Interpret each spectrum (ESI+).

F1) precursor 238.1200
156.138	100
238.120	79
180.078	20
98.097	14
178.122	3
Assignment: Small ions: 98.097 C6H12N+. Tentative formulas, best first: C9H21NO4P+ 0.21. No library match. RT = 5.5 min

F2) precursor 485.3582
485.358	100	C26H49N2O6+ precursor
102.092	33	C5H12NO+
302.197	14	C15H28NO5+ (piece *OC(=O)CCC(=O)OC1CC(C)(C)N(CCO)C(C)(C)C1)
184.170	6	C11H22NO+ (piece *C1CC(C)(C)N(CCO)C(C)(C)C1)
123.117	4	C9H15+
424.306	2	C24H42NO5+ (loss of C2H7NO)
303.200	2
128.107	2	C7H14NO+
103.095	1
Assignment: Likely CC1(C)CC(OC(=O)CCC(=O)OC2CC(C)(C)N(CCO)C(C)(C)C2)CC(C)(C)N1CCO (C26H48N2O6, [M+H]+). Class: Piperidines. RT = 5.5 min.
Possible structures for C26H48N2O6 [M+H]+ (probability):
  0.71 CC1(C)CC(OC(=O)CCC(=O)OC2CC(C)(C)N(CCO)C(C)(C)C2)CC(C)(C)N1CCO
  0.04 CCON1C(C)(C)CC(OC(=O)CCC(=O)OC2CC(C)(C)N(OCC)C(C)(C)C2)CC1(C)C
  0.25 other

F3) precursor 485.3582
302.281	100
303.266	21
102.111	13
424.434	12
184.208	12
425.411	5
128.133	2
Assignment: [M+H]+ of C26H48N2O6; best candidate, uncertain: CC1(C)CC(OC(=O)CCC(=O)OC2CC(C)(C)N(CCO)C(C)(C)C2)CC(C)(C)N1CCO. This scan alone may not settle the call. RT = 5.5 min.
Possible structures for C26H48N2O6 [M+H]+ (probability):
  0.67 CC1(C)CC(OC(=O)CCC(=O)OC2CC(C)(C)N(CCO)C(C)(C)C2)CC(C)(C)N1CCO
  0.04 CCON1C(C)(C)CC(OC(=O)CCC(=O)OC2CC(C)(C)N(OCC)C(C)(C)C2)CC1(C)C
  0.29 other

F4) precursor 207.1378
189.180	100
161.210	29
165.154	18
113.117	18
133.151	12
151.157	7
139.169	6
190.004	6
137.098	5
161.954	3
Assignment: Composition C13H19O2+; not identified further. This scan alone may not settle the call. Much of the strong signal is not assigned to this ion. RT = 5.5 min

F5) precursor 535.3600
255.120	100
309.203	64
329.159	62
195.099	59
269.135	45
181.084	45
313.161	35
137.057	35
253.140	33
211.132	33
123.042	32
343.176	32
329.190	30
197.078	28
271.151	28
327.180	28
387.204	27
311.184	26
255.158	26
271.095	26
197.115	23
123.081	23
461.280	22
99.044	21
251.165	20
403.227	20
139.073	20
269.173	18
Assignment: Tentative formulas, best first: C29H52NaO7+ 0.14. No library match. RT = 5.5 min

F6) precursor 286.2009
113.060	100	C6H9O2+
123.080	79	C8H11O+
101.060	58	C5H9O2+
286.200	51	C15H28NO4+ precursor
140.107	43	C8H14NO+
169.122	37	C10H17O2+
170.118	32	C9H16NO2+
140.144	23	C9H18N+
251.164	19	C15H23O3+ (loss of H2O + NH3)
97.065	18	C6H9O+
141.054	16	C7H9O3+
240.168	16
188.127	16	C9H18NO3+ (loss of C6H10O)
191.142	13	C13H19O+ (loss of C2H9NO3)
187.149	12	C14H19+ (loss of CH9NO4)
111.080	11	C7H11O+
121.100	11	C9H13+
233.153	11	C15H21O2+ (loss of 2 H2O + NH3)
151.111	10	C10H15O+
269.140	10
137.095	9	C9H13O+
125.096	8	C8H13O+
215.143	8	C15H19O+ (loss of H9NO3)
227.174	8
228.177	8
147.117	8	C11H15+
251.128	7
141.092	7	C8H13O2+
Assignment: Ion formula probably C15H28NO4+. This scan alone may not settle the call. RT = 5.6 min

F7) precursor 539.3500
123.080	100	C8H11O+
181.122	55	C11H17O2+
97.065	42	C6H9O+
215.128	37	C11H19O4+
99.044	35	C5H7O2+
115.076	26	C6H11O2+
101.060	17	C5H9O2+
95.085	15	C7H11+
137.096	15	C9H13O+
418.033	13
157.086	13	C8H13O3+
121.101	11	C9H13+
141.092	10	C8H13O2+
109.101	10	C8H13+
301.060	10
302.063	8
149.044	8	C5H9O5+
300.068	8
413.738	8
106.916	7
139.111	7	C9H15O+
298.735	6
416.020	6
237.119	6
451.870	6
Assignment: Ion formula probably C28H52NaO8+. This scan alone may not settle the call. RT = 5.6 min

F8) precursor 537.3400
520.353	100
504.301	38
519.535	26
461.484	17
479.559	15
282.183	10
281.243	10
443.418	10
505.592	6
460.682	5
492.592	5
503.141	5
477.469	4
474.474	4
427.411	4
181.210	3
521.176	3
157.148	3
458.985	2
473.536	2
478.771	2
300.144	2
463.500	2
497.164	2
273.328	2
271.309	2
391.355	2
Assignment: Reads as siloxane background ion. This scan alone may not settle the call. RT = 5.6 min

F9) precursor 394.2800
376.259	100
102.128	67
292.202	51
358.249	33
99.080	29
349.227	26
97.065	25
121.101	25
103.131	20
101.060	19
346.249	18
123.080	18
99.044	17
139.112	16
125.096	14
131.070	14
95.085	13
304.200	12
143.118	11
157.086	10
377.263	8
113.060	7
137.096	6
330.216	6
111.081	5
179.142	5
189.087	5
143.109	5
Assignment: Small ions: 121.101 C9H13+, 111.081 C7H11O+, 102.128 C6H16N+, 95.085 C7H11+. Formula: undetermined. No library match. RT = 5.6 min

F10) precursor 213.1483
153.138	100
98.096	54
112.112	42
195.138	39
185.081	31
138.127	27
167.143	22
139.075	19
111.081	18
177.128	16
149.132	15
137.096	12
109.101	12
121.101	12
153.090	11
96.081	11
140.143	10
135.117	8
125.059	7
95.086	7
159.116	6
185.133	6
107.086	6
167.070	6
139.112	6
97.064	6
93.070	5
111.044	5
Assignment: Likely formula C12H20O3 ([M+H]+, ion C12H21O3+). RT = 5.7 min

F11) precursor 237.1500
237.148	100	C14H21O3+ precursor
195.036	46
116.968	30
179.106	26	C11H15O2+ (loss of C3H6O)
219.138	20	C14H19O2+ (loss of H2O)
195.138	17	C12H19O2+ (loss of C2H2O)
177.127	14	C12H17O+ (loss of C2H4O2)
219.174	12
123.080	11	C8H11O+
137.096	9	C9H13O+
113.060	8	C6H9O2+
159.117	8	C12H15+ (loss of C2H6O3)
179.143	8	C12H19O+ (loss of C2H2O2)
125.096	7	C8H13O+
163.111	7	C11H15O+ (loss of C3H6O2)
121.101	7	C9H13+
219.102	7
191.143	6	C13H19O+ (loss of CH2O2)
161.132	6	C12H17+ (loss of C2H4O3)
191.106	5	C12H15O2+ (loss of C2H6O)
163.148	5	C12H19+ (loss of C2H2O3)
109.101	5	C8H13+
107.085	5	C8H11+
135.117	4	C10H15+
161.096	4	C11H13O+ (loss of C3H8O2)
177.164	4
111.081	4	C7H11O+
173.132	4	C13H17+ (loss of CH2O2 + H2O)
Assignment: Ion formula probably C14H21O3+. RT = 5.7 min

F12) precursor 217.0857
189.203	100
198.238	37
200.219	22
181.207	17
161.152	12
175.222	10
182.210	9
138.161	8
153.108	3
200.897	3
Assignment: Composition C13H13O3+; not identified further. This scan alone may not settle the call. Much of the strong signal is not assigned to this ion. RT = 5.7 min

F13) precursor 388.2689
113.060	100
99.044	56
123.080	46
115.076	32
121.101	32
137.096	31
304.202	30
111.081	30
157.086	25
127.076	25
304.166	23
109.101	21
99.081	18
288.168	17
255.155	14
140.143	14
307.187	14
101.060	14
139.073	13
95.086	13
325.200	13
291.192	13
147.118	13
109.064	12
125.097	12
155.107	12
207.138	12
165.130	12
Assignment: Small ions: 155.107 C9H15O2+, 147.118 C11H15+, 140.143 C9H18N+, 127.076 C7H11O2+, 125.097 C8H13O+, 121.101 C9H13+, 109.101 C8H13+, 95.086 C7H11+. Tentative formulas, best first: C20H38NO6+ 0.43. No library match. RT = 5.8 min

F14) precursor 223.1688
223.168	100	C14H23O2+ precursor
205.142	75
165.127	62	C11H17O+ (loss of C3H6O)
147.117	35	C11H15+ (loss of C3H8O2)
149.096	33	C10H13O+ (loss of C4H10O)
187.148	29	C14H19+ (loss of 2 H2O)
177.127	28	C12H17O+ (loss of C2H6O)
163.112	25	C11H15O+ (loss of C3H8O)
123.080	24	C8H11O+
121.101	21	C9H13+
205.123	21
127.112	19	C8H15O+ (loss of C6H8O)
113.060	19	C6H9O2+
165.091	18	C10H13O2+ (loss of C4H10)
205.086	18
109.101	17	C8H13+
163.148	16	C12H19+ (loss of C2H4O2)
107.085	16	C8H11+
123.117	15	C9H15+
165.111	13
119.086	12	C9H11+
111.081	12	C7H11O+
135.117	12	C10H15+ (loss of C4H8O2)
137.096	11	C9H13O+ (loss of C5H10O)
153.091	11	C9H13O2+ (loss of C5H10)
149.133	10	C11H17+ (loss of C3H6O2)
145.101	10	C11H13+ (loss of C3H10O2)
159.117	10	C12H15+ (loss of C2H8O2)
Assignment: Likely formula C14H22O2 ([M+H]+, ion C14H23O2+). RT = 5.8 min

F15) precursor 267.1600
267.158	100	C15H23O4+ precursor
169.086	28	C9H13O3+ (loss of C6H10O)
123.080	14	C8H11O+
249.148	8	C15H21O3+ (loss of H2O)
183.065	7	C9H11O4+ (loss of C6H12)
249.184	7
121.101	7	C9H13+
125.096	6	C8H13O+
221.153	6	C14H21O2+ (loss of CH2O2)
109.065	6	C7H9O+
209.117	6	C12H17O3+ (loss of C3H6O)
203.143	5	C14H19O+ (loss of CH2O2 + H2O)
163.112	4	C11H15O+
207.138	4	C13H19O2+ (loss of C2H4O2)
225.148	4	C13H21O3+ (loss of C2H2O)
231.138	4	C15H19O2+ (loss of 2 H2O)
139.075	3	C8H11O2+
139.112	3	C9H15O+
161.133	3	C12H17+
135.081	3	C9H11O+
105.034	3	C7H5O+
189.127	3	C13H17O+ (loss of C2H6O3)
113.060	2	C6H9O2+
137.096	2	C9H13O+
155.070	2	C8H11O3+
193.122	2	C12H17O2+ (loss of C3H6O2)
185.132	2	C14H17+ (loss of CH6O4)
149.059	2	C9H9O2+
Assignment: Likely formula C15H22O4 ([M+H]+, ion C15H23O4+). RT = 5.8 min

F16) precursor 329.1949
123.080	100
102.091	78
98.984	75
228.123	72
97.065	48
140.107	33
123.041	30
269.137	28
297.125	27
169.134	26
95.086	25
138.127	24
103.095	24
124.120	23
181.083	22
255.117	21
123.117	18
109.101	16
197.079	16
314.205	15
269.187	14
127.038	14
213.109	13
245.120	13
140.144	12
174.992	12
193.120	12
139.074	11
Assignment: Small ions: 140.144 C9H18N+, 123.117 C9H15+, 109.101 C8H13+, 95.086 C7H11+. Formula: undetermined. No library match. RT = 5.9 min

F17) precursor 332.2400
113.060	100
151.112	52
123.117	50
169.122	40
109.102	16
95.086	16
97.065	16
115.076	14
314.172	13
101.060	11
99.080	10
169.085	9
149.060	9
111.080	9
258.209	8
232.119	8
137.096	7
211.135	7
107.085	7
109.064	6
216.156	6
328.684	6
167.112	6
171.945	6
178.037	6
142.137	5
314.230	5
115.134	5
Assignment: Tentative formulas, best first: C17H34NO5+ 0.76. Top candidate: [M+H]+ of C17H33NO5. If C17H34NO5+: fragment formulas: 314.230 C17H32NO4+, 232.119 C10H18NO5+, 169.122 C10H17O2+, 169.085 C9H13O3+, 151.112 C10H15O+, 149.060 C9H9O2+, 137.096 C9H13O+, 123.117 C9H15+, 115.076 C6H11O2+, 113.060 C6H9O2+, 111.080 C7H11O+, 109.102 C8H13+, 109.064 C7H9O+, 107.085 C8H11+, 101.060 C5H9O2+, 99.080 C6H11O+, 97.065 C6H9O+, 95.086 C7H11+. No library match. RT = 5.9 min

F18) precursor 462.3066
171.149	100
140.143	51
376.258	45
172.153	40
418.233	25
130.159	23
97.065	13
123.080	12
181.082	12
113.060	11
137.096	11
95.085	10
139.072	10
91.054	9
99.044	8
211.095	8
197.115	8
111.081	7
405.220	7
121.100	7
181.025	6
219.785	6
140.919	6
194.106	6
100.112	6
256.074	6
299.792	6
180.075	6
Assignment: Small ions: 140.143 C9H18N+, 130.159 C8H20N+, 100.112 C6H14N+, 91.054 C7H7+. Formula: undetermined. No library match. RT = 6.0 min

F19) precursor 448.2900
157.170	100
157.133	75
100.112	61	C6H14N+
123.080	43	C8H11O+
99.044	36	C5H7O2+
304.202	34	C19H28O3+•
97.065	33	C6H9O+
113.060	30	C6H9O2+
111.081	26	C7H11O+
179.106	24	C11H15O2+
448.292	21	C22H42NO8+ precursor
385.230	20
156.138	17	C9H18NO+
137.096	16	C9H13O+
121.102	13	C9H13+
109.064	13	C7H9O+
115.076	13	C6H11O2+
125.096	12	C8H13O+
99.080	11	C6H11O+
101.060	11	C5H9O2+
131.070	11	C6H11O3+
95.086	11	C7H11+
141.091	11	C8H13O2+
139.075	10	C8H11O2+
155.106	10	C9H15O2+
109.101	10	C8H13+
139.112	9	C9H15O+
140.143	9	C9H18N+
Assignment: Ion formula probably C22H42NO8+. This scan alone may not settle the call. RT = 6.0 min

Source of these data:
Species: Homo sapiens
Mass spectrometer: LTQ Orbitrap Velos
Method: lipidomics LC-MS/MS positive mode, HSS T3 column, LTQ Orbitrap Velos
Time: 36 h
Treatment: icMERS-CoV infection
Material: primary human airway epithelial cells
Title: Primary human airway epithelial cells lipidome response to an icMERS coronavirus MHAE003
